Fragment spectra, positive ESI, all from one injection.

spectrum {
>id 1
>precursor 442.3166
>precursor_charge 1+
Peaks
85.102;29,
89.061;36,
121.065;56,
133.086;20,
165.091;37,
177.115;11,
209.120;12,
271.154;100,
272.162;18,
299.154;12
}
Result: Best ion formula, uncertain: C24H44NO6+. The call may need more than this one scan. (p = 0.52). RT 5.6 min.
Assigned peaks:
85.102 = C6H13+
121.065 = C8H9O+
165.091 = C10H13O2+
209.120 = C15H15N+•

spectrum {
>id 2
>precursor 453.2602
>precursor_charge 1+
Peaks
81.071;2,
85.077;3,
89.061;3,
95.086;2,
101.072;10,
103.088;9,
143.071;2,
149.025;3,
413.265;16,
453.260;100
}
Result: Fragments with one fitting formula: 143.071 C7H11O3+, 95.086 C7H11+. RT 5.6 min.

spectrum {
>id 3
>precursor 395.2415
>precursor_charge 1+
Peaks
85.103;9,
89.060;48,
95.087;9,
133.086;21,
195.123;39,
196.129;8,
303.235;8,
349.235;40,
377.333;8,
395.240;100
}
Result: Fragments with one fitting formula: 89.060 C4H9O2+. Often a marker: 89.060 (polyethylene glycol unit); isomers are possible. RT 5.7 min.

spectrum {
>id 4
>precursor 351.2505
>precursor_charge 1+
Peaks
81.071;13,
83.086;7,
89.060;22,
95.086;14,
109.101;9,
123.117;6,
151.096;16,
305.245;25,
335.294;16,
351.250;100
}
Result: Ion C19H36NaO4+, likely [M+Na]+ of C19H36O4; structure open. (p = 0.85). RT 5.7 min.
Assigned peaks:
81.071 = C6H9+
83.086 = C6H11+
95.086 = C7H11+
109.101 = C8H13+
123.117 = C9H15+
151.096 = C6H15O4+
351.250 = C19H36NaO4+ (precursor)

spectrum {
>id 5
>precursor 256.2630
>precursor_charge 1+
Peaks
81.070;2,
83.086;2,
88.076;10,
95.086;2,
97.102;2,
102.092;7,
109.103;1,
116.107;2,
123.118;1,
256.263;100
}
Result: [M+H]+ of C16H33NO; probably Palmitamide, CCCCCCCCCCCCCCCC(N)=O or a near isomer. Class: Fatty Acyls. (p = 0.75). RT 5.7 min.
Assigned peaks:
81.070 = C6H9+ (C10H25NO lost)
83.086 = C6H11+ (C10H23NO lost)
88.076 = C4H10NO+ (C12H24 lost)
95.086 = C7H11+ (C9H23NO lost)
97.102 = C7H13+ (C9H21NO lost)
102.092 = C5H12NO+ (C11H22 lost)
109.103 = C8H13+ (C8H21NO lost)
116.107 = C6H14NO+ (C10H20 lost)
256.263 = C16H34NO+ (precursor)
Chance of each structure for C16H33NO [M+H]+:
0.75 Palmitamide, CCCCCCCCCCCCCCCC(N)=O
0.25 something else

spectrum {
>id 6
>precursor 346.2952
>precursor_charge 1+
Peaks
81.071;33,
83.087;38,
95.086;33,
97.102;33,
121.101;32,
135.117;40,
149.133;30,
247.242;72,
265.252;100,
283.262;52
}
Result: The ion is C19H40NO4+. RT 5.7 min.

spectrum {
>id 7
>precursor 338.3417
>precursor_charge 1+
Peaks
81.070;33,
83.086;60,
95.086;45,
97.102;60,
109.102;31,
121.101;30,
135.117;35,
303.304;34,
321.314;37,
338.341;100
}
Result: Ranked ion formulas (unconfirmed): C22H44NO+ (71% of fragment height). If right, neutral C22H43NO, [M+H]+. Assuming C22H44NO+: fragment formulas: 135.117 C10H15+, 121.101 C9H13+, 109.102 C8H13+, 97.102 C7H13+, 95.086 C7H11+, 83.086 C6H11+, 81.070 C6H9+. RT 5.7 min.

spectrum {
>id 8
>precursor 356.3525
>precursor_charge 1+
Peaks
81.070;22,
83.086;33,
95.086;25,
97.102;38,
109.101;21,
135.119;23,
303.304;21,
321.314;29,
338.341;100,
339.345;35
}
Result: Ion C22H46NO2+, likely [M+H]+ of C22H45NO2; structure open. RT 5.7 min.

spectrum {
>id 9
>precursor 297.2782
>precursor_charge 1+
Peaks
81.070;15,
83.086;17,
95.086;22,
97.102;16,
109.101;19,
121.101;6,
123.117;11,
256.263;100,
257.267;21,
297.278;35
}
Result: Ion C19H37O2+, likely [M+H]+ of C19H36O2; structure open. RT 5.7 min.

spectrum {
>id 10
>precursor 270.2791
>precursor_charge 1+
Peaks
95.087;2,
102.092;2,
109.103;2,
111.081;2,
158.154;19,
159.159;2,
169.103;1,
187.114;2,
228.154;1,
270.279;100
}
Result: Ion C17H36NO+, likely [M+H]+ of C17H35NO; structure open. (p = 0.88). RT 5.7 min.
Assigned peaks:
95.087 = C7H11+ (C10H25NO lost)
102.092 = C5H12NO+ (C12H24 lost)
109.103 = C8H13+ (C9H23NO lost)
111.081 = C7H11O+ (C10H25N lost)
158.154 = C9H20NO+ (C8H16 lost)
270.279 = C17H36NO+ (precursor)
Chance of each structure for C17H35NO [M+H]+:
0.27 N-octylnonanamide, CCCCCCCCNC(=O)CCCCCCCC
0.04 7-methyl-N-octyloctanamide, CCCCCCCCNC(=O)CCCCCC(C)C
0.69 something else

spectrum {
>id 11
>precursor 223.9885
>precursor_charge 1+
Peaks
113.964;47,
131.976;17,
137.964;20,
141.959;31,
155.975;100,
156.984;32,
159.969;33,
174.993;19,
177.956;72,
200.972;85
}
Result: Likely inorganic or metal-containing ion. (p = 0.80). RT 5.8 min.

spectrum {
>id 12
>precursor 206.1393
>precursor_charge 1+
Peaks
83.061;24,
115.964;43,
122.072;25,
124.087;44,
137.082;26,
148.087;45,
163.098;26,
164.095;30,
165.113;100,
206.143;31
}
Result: Best ion formula, uncertain: C10H16N5+. Another ion of the same compound would help confirm this. (p = 0.81). RT 5.8 min.
Assigned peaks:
83.061 = C4H7N2+ (C6H9N3 lost)
122.072 = C6H8N3+ (C4H8N2 lost)
124.087 = C6H10N3+ (C4H6N2 lost)
137.082 = C6H9N4+ (C4H7N lost)
148.087 = C8H10N3+ (C2H6N2 lost)
163.098 = C8H11N4+ (C2H5N lost)
165.113 = C8H13N4+ (C2H3N lost)
206.143 = C10H16N5+ (precursor)

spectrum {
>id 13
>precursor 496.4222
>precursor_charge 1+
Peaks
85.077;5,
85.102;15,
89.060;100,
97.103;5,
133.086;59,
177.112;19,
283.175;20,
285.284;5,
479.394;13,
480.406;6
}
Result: Tentatively 3,6,9,12,15,18-Hexaoxadotriacontan-1-ol, CCCCCCCCCCCCCCOCCOCCOCCOCCOCCOCCO or a related isomer (C26H54O7, [M+NH4]+). Class: Organooxygen compounds. (p = 0.58). RT 5.8 min.
Assigned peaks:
85.102 = C6H13+
97.103 = C7H13+
Chance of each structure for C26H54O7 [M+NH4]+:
0.58 3,6,9,12,15,18-Hexaoxadotriacontan-1-ol, CCCCCCCCCCCCCCOCCOCCOCCOCCOCCOCCO
0.42 something else

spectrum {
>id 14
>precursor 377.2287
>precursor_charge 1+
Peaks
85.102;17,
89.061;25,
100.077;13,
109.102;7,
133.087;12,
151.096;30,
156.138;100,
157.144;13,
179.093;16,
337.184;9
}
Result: Fragments with one fitting formula: 133.087 C6H13O3+, 109.102 C8H13+. RT 5.8 min.

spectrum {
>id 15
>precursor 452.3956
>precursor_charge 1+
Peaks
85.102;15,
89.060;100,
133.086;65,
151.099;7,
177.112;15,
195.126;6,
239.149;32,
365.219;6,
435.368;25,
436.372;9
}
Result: Tentatively CCCCCCCCCCCCCCOCCOCCOCCOCCOCCO or a related isomer (C24H50O6, [M+NH4]+). Class: Organooxygen compounds. (p = 0.55). RT 5.8 min.
Assigned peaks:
85.102 = C6H13+
Chance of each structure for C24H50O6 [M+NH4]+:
0.55 CCCCCCCCCCCCCCOCCOCCOCCOCCOCCO
0.45 something else

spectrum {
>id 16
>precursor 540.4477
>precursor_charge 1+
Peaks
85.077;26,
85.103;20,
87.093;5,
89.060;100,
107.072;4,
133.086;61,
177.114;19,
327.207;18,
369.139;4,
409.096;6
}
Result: Ion C28H62NO8+, likely [M+NH4]+ of C28H58O8; structure open. Class: Organooxygen compounds. This scan alone may not settle the call. (p = 0.90). RT 5.8 min.
Chance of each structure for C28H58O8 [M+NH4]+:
0.42 CCCCCCCCCCCCCCOCCOCCOCCOCCOCCOCCOCCO
0.58 something else

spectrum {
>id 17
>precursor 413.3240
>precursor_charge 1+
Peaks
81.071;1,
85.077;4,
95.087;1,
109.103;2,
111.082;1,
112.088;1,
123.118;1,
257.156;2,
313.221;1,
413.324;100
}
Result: The ion is C22H46NaO5+. Another ion of the same compound would help confirm this. RT 5.8 min.

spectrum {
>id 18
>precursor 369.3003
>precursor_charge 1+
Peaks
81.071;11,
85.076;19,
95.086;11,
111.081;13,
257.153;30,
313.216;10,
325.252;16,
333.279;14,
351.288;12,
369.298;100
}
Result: Fragments with one fitting formula: 111.081 C7H11O+, 95.086 C7H11+, 85.076 C4H9N2+. RT 5.8 min.

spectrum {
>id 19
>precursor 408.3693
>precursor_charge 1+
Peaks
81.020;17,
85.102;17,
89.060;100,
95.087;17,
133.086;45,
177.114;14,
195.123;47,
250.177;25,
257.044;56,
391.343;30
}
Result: Tentatively 2-[2-[2-(2-tetradecoxyethoxy)ethoxy]ethoxy]ethanol, CCCCCCCCCCCCCCOCCOCCOCCOCCO or a related isomer (C22H46O5, [M+NH4]+). Class: Organooxygen compounds. This scan alone may not settle the call. (p = 0.57). RT 5.8 min.
Assigned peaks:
85.102 = C6H13+
95.087 = C7H11+
195.123 = C8H19O5+
391.343 = C22H47O5+ (NH3 lost)
Chance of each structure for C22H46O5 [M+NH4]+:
0.57 2-[2-[2-(2-tetradecoxyethoxy)ethoxy]ethoxy]ethanol, CCCCCCCCCCCCCCOCCOCCOCCOCCO
0.43 something else

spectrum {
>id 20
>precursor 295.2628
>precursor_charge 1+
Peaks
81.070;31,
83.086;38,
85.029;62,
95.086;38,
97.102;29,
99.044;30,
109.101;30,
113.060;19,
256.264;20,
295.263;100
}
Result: Ranked ion formulas (unconfirmed): C19H35O2+ (54% of fragment height). Assuming C19H35O2+: peaks explained: 113.060 C6H9O2+, 109.101 C8H13+, 99.044 C5H7O2+, 97.102 C7H13+, 95.086 C7H11+, 85.029 C4H5O2+, 83.086 C6H11+, 81.070 C6H9+. RT 5.8 min.

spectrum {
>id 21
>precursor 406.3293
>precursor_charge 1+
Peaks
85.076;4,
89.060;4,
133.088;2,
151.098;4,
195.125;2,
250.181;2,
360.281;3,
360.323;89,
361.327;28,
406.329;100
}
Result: The ion is C23H45NNaO3+. Another ion of the same compound would help confirm this. RT 5.8 min.

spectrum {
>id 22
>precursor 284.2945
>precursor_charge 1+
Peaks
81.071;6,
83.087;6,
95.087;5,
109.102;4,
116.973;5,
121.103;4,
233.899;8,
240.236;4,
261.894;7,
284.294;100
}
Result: The ion is C18H38NO+. RT 5.8 min.

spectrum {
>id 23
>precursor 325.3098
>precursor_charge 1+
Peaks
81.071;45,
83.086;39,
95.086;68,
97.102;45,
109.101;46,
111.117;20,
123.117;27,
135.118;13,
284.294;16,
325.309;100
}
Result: Ranked ion formulas (unconfirmed): C21H41O2+ (54% of fragment height). If right, neutral C21H40O2, [M+H]+. Assuming C21H41O2+: assigned ions: 135.118 C10H15+, 123.117 C9H15+, 111.117 C8H15+, 109.101 C8H13+, 97.102 C7H13+, 95.086 C7H11+, 83.086 C6H11+, 81.071 C6H9+. RT 5.9 min.

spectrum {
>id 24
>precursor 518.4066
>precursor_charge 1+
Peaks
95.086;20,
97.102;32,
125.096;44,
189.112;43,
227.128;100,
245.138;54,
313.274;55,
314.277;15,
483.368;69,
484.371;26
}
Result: Fragments with one fitting formula: 97.102 C7H13+, 95.086 C7H11+. RT 5.9 min.

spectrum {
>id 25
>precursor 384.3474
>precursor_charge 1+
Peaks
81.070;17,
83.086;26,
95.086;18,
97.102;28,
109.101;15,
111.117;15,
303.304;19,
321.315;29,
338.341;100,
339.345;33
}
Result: The ion is C23H46NO3+. RT 5.9 min.

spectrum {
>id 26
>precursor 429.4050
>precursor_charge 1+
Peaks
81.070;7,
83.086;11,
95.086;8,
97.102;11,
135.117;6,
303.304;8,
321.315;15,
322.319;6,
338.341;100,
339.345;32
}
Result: Fragments with one fitting formula: 97.102 C7H13+, 95.086 C7H11+, 83.086 C6H11+, 81.070 C6H9+. RT 5.9 min.

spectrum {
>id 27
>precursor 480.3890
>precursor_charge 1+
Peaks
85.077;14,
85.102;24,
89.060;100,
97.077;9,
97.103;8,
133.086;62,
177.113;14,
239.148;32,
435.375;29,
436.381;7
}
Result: Best ion formula, uncertain: C25H54NO7+. (p = 0.66). RT 5.9 min.
Assigned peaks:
85.102 = C6H13+
97.103 = C7H13+

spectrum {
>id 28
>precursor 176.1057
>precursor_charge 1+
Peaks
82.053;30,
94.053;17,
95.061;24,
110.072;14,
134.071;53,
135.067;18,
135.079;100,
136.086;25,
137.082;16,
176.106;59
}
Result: Fragments with one fitting formula: 134.071 C7H8N3+, 110.072 C5H8N3+. RT 5.9 min.

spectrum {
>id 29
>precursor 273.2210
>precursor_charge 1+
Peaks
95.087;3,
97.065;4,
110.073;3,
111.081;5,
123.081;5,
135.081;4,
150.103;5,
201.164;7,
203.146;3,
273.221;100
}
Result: Ion C19H29O+, likely [M+H]+ of C19H28O; structure open. (p = 0.86). RT 5.9 min.
Assigned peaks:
95.087 = C7H11+ (C12H18O lost)
97.065 = C6H9O+ (C13H20 lost)
111.081 = C7H11O+ (C12H18 lost)
123.081 = C8H11O+ (C11H18 lost)
135.081 = C9H11O+ (C10H18 lost)
201.164 = C15H21+ (C4H8O lost)
273.221 = C19H29O+ (precursor)

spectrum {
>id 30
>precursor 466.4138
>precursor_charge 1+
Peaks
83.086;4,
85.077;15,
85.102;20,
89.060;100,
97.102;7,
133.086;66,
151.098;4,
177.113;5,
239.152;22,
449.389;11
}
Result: Losses from the precursor: NH3 to 449.389. Fragments with one fitting formula: 133.086 C6H13O3+, 89.060 C4H9O2+. Often a marker: 133.086 (polyethylene glycol unit), 89.060 (polyethylene glycol unit); isomers are possible. RT 5.9 min.

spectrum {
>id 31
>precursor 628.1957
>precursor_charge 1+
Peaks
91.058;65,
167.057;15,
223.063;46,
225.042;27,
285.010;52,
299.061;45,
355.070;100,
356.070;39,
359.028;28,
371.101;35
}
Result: Likely siloxane background ion. (p = 0.95). RT 5.9 min.

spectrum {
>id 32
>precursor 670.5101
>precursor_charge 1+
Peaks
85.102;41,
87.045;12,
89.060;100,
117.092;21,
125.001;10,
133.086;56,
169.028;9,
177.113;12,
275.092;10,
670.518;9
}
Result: Best ion formula, uncertain: C34H72NO11+. (p = 0.57). RT 5.9 min.
Assigned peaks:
85.102 = C6H13+
87.045 = C4H7O2+
89.060 = C4H9O2+
117.092 = C6H13O2+
133.086 = C6H13O3+
177.113 = C8H17O4+
670.518 = C34H72NO11+ (precursor)
Chance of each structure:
0.10 CCCCCCCCCCCCCCCC(=O)OCCOCCOCCOCCOCCOCCOCCOCCOCCO as [M+NH4]+
0.10 CCCCCCCCCCCCCOCCOCCOCCOCCOCCOCCOCCOCCOCCC(=O)OCC as [M+NH4]+
0.06 CCCCCCCCCCCCCCCOCCOCCOCCOCCOCCOCCOCCOCCOCCC(=O)O as [M+NH4]+
0.06 CCCCCCCCCCCCOCCOCCOCCOCCOCCOCCOCCOCCOCCOCCOCCN as [M+H]+
0.68 something else

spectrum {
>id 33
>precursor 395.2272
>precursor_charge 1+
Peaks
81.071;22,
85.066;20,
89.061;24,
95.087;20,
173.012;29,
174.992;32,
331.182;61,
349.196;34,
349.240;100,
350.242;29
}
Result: Fragments with one fitting formula: 85.066 C5H9O+, 81.071 C6H9+. RT 6.0 min.

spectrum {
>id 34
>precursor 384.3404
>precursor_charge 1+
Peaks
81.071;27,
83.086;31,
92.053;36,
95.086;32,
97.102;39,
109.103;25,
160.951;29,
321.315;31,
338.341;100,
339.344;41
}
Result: Fragments with one fitting formula: 97.102 C7H13+, 95.086 C7H11+, 83.086 C6H11+. RT 6.0 min.

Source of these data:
Acquired on: Q Exactive
Run details: run type: blank
Title: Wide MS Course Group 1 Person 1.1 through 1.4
